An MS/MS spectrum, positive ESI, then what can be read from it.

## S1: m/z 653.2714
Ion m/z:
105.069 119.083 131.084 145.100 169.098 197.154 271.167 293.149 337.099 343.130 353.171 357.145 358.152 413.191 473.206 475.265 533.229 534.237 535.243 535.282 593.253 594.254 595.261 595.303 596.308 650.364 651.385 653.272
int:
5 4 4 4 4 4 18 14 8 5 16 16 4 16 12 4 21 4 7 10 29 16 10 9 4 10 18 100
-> Precursor loses C2H4O2 to 593.253, C6H12O6 to 473.206. Observed at 394 s.

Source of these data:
Species: Homo sapiens
MS platform: maXis
Study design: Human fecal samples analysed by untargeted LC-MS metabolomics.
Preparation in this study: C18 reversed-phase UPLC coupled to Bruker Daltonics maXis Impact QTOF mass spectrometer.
Sample: method: C18 reversed-phase UPLC, Bruker maXis Impact QTOF; material: feces
Study: ONR - Human- QTOF
Repository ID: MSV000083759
